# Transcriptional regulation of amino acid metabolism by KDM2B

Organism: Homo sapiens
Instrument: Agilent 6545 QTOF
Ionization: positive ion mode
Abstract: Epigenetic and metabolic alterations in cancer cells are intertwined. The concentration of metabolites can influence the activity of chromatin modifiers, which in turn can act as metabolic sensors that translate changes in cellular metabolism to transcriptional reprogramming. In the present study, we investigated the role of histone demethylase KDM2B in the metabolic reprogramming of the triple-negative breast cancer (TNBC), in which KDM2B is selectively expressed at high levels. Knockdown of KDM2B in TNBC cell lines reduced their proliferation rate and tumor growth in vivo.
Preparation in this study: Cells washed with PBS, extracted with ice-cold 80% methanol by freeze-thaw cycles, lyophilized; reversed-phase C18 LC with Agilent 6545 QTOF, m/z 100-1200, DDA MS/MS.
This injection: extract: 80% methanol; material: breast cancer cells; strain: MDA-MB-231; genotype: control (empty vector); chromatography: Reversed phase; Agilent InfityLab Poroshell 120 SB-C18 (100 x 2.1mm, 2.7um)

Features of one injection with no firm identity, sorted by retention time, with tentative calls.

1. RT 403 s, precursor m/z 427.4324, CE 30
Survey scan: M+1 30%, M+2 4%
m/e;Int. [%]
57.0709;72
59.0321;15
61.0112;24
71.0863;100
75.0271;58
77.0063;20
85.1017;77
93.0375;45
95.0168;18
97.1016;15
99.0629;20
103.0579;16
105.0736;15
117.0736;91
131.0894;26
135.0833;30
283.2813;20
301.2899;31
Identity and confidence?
Small ions: 97.1016 C7H13+, 85.1017 C6H13+, 71.0863 C5H11+.

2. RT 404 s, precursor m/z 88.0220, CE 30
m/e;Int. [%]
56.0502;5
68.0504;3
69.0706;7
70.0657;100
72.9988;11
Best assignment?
Small ions: 56.0502 C3H6N+.

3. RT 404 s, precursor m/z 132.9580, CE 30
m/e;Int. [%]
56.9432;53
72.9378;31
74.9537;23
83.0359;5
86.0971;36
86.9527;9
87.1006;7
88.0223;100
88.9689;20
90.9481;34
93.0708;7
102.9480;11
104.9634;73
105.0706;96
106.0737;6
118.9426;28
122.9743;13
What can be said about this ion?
Likely inorganic or metal-containing ion. Estimated probability 0.80. The spectrum may be mixed.

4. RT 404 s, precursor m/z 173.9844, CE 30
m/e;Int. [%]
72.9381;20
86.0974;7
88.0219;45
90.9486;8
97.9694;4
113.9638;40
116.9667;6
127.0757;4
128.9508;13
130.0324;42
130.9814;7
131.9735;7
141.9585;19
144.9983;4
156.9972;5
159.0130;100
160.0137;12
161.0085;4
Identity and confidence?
Likely inorganic or metal-containing ion. Estimated probability 0.80.

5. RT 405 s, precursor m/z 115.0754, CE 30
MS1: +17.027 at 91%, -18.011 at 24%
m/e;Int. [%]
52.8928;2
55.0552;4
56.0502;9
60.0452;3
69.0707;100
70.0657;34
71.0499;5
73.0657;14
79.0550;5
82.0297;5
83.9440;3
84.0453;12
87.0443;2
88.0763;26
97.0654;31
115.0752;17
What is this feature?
Neutral losses: H2O to 97.0654, C2H2O to 73.0657, CH2O2 to 69.0707. Small ions: 97.0654 C6H9O+, 70.0657 C4H8N+, 56.0502 C3H6N+.

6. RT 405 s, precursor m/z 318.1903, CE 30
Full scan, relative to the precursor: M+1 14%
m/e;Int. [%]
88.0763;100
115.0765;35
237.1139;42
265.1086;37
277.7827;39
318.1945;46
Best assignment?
Tentative composition C15H28NO6+. Estimated probability 0.78.

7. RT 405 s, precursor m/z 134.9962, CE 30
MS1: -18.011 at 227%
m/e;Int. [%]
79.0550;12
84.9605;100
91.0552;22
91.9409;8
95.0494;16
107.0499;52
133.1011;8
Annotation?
No confident match or formula.

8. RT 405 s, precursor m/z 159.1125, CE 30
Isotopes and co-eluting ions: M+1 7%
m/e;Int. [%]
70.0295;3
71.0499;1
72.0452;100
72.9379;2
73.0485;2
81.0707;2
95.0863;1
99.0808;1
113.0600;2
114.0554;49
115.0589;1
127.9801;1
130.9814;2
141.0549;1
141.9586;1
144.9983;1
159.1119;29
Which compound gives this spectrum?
Neutral losses: C2H7N to 114.0554. Peaks explained: 114.0554 C5H8NO2+, 72.0452 C3H6NO+. Tentatively N,N-dimethylmorpholine-4-carboxamide, CN(C)C(=O)N1CCOCC1 or a related isomer (C7H14N2O2, [M+H]+). Estimated probability 0.51.
Possible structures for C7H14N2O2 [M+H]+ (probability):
  N,N-dimethylmorpholine-4-carboxamide, CN(C)C(=O)N1CCOCC1: 40%
  not listed: 60%

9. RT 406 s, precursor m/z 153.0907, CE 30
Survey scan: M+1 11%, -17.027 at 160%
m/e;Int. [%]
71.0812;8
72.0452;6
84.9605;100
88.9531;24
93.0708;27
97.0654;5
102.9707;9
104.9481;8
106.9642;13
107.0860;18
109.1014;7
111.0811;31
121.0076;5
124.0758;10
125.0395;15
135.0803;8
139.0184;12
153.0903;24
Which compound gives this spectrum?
Neutral losses: C2H2O to 111.0811, CH2O2 to 107.0860, C2H4O2 to 93.0708. C9H13O2+; most likely C9H12O2 as [M+H]+. No structure assigned. Some main peaks are unassigned, so the spectrum may be mixed.

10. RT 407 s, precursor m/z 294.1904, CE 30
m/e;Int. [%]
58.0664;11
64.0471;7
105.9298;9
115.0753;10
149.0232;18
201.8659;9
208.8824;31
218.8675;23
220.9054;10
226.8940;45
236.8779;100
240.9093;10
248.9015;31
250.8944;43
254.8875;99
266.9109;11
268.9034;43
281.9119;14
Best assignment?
Likely inorganic or metal-containing ion. Estimated probability 0.80. The spectrum may be mixed.

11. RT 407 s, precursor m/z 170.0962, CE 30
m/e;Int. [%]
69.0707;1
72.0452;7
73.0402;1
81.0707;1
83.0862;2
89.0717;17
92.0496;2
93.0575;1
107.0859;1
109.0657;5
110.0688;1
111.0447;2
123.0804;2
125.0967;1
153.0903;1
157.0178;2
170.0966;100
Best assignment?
Neutral losses: C6H6 to 92.0496. Composition C12H12N+; not identified further.

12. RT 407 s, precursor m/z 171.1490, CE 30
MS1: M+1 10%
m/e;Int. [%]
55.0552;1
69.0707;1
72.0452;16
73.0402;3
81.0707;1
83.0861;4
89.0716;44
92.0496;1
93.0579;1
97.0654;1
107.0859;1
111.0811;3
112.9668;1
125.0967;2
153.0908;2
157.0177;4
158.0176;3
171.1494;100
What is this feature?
[M+H]+ of C9H18N2O; best candidate, uncertain: 3-Cyclohexyl-1,1-dimethylurea, CN(C)C(=O)NC1CCCCC1. Estimated probability 0.64.
Possible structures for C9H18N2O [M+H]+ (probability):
  3-Cyclohexyl-1,1-dimethylurea, CN(C)C(=O)NC1CCCCC1: 64%
  not listed: 36%

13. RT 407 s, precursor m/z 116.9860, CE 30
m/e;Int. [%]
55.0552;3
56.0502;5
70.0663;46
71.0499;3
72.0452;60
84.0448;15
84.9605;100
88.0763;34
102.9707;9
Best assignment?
Neutral losses: CH4O to 84.9605.

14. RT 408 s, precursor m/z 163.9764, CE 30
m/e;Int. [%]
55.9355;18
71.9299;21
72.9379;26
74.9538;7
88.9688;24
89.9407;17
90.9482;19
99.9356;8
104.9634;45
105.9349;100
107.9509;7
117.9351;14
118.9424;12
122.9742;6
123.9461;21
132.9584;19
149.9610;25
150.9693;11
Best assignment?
Likely inorganic or metal-containing ion. Estimated probability 0.80.

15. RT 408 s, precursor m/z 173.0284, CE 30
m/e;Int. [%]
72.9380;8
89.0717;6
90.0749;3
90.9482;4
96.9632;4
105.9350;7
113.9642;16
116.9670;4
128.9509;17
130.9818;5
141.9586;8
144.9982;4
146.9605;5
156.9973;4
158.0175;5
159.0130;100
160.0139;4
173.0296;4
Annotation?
Likely inorganic or metal-containing ion. Estimated probability 0.80.

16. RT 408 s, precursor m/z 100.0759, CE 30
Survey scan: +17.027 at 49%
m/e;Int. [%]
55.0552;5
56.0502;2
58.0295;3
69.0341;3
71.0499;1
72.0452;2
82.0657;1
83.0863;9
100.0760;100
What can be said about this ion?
Neutral losses: C2H4 to 72.0452, CH5N to 69.0341, C3H6 to 58.0295, CH3NO to 55.0552. Tentative composition C5H10NO+. Estimated probability 0.85.

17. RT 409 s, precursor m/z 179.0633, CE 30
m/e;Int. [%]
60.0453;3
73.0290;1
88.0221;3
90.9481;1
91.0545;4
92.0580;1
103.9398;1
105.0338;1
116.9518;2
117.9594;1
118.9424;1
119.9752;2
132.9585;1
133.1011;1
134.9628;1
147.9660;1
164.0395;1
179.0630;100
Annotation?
Likely inorganic or metal-containing ion. A better scan would help confirm this. Estimated probability 0.78.

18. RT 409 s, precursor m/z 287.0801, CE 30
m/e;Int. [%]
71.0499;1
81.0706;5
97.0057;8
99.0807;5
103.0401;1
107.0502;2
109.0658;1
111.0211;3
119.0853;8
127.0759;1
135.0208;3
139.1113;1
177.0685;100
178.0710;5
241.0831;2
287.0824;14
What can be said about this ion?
Fragment formulas: 177.0685 C7H14O3P+, 119.0853 C9H11+, 99.0807 C6H11O+, 97.0057 CH6O3P+, 81.0706 C6H9+. Likely CCC1(COP(C)(=O)OC)COP(C)(=O)OC1 (C9H20O6P2, [M+H]+). Class: Organooxygen compounds. Estimated probability 0.77.
Possible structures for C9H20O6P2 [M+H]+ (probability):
  CCC1(COP(C)(=O)OC)COP(C)(=O)OC1: 77%
  not listed: 23%

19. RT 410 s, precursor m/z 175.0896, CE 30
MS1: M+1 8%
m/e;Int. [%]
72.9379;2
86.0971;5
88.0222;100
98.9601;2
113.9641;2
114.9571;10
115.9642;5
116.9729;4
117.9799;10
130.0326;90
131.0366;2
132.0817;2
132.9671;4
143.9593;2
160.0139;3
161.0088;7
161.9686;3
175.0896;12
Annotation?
Neutral losses: C2H7N to 130.0326. C7H15N2OS+; most likely C7H14N2OS as [M+H]+. No structure assigned. Estimated probability 0.89.
Possible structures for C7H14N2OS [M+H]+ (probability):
  N,N-dimethylmorpholine-4-carbothioamide, CN(C)C(=S)N1CCOCC1: 37%
  not listed: 63%

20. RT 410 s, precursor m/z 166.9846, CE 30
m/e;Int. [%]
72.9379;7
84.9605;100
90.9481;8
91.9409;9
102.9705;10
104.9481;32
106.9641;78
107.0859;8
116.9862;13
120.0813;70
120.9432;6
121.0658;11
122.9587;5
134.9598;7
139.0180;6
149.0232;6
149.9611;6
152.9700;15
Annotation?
Likely inorganic or metal-containing ion. Estimated probability 0.80.

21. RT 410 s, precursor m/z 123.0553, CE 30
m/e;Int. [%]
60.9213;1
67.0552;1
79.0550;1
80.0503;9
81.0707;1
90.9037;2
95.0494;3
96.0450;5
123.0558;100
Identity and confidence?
Neutral losses: HCN to 96.0450, HNCO to 80.0503. [M+H]+ of C6H6N2O; probably Nicotinamide, NC(=O)c1cccnc1 or a near isomer. Class: Pyridines and derivatives. Estimated probability 0.72.
Possible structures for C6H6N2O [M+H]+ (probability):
  Nicotinamide, NC(=O)c1cccnc1: 44%
  Isonicotinamide, NC(=O)c1ccncc1: 5%
  not listed: 51%

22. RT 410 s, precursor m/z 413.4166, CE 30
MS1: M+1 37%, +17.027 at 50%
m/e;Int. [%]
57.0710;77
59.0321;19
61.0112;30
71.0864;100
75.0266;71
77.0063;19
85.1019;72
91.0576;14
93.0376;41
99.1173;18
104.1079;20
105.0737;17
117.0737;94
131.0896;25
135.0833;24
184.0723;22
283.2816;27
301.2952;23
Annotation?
Small ions: 104.1079 C5H14NO+, 85.1019 C6H13+, 71.0864 C5H11+.

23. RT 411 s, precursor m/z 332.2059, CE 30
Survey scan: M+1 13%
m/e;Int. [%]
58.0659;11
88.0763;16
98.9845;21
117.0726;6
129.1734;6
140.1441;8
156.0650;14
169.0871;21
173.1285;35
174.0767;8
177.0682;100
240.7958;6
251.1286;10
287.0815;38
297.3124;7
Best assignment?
Small ions: 169.0871 C9H13O3+, 140.1441 C9H18N+, 88.0763 C4H10NO+.

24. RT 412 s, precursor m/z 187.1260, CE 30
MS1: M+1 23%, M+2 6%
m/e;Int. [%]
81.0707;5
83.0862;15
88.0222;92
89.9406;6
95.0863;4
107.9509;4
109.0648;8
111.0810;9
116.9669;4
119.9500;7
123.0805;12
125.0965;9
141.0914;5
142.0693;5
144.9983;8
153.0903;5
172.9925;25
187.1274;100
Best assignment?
C9H19N2S+; most likely C9H18N2S as [M+H]+. No structure assigned. Estimated probability 0.74.
Possible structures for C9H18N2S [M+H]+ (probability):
  3-cyclohexyl-1,1-dimethylthiourea, CN(C)C(=S)NC1CCCCC1: 45%
  not listed: 55%

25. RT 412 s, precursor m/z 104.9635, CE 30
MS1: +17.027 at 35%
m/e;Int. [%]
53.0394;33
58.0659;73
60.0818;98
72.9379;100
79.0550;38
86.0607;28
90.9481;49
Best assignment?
Reads as iron adduct ion (FeCH5O2+). Estimated probability 0.97.
